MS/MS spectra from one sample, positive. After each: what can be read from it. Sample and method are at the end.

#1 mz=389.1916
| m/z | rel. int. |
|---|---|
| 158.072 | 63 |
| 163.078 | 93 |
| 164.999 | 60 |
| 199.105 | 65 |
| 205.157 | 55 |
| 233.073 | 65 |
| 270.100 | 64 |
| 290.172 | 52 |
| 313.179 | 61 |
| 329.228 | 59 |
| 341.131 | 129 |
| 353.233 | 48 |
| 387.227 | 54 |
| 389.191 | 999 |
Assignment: No formula scored well. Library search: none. Elutes at 5.2 min.

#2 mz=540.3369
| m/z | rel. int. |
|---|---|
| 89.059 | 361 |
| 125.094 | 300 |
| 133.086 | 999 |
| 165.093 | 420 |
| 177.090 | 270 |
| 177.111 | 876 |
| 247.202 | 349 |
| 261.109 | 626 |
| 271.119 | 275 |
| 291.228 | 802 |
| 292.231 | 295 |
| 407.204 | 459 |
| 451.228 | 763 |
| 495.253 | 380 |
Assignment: By mass alone: 89.059 C4H9O2+. No formula scored well. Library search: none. Elutes at 6.3 min.

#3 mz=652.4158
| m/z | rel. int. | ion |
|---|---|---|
| 133.086 | 64 | C6H13O3+ |
| 177.103 | 30 |  |
| 291.108 | 15 |  |
| 308.093 | 16 |  |
| 337.007 | 32 |  |
| 337.099 | 999 |  |
| 338.042 | 21 |  |
| 338.109 | 266 | C12H20NO10+ |
| 339.110 | 39 |  |
| 339.136 | 23 |  |
| 339.174 | 16 |  |
| 635.375 | 33 |  |
| 636.392 | 18 |  |
| 652.416 | 242 | precursor |
Assignment: Tentative composition C28H62NO15+. This scan alone may not settle the call. Confidence 0.58. Elutes at 3.0 min.

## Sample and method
Organism or sample type: Homo sapiens
Acquired on: maXis
Run details: clinical group: deceased; method: reverse phase C18, positive ESI, maXis II; treatment: decomposition of donor body outdoors; extract: 80% methanol; material: skin swab
Data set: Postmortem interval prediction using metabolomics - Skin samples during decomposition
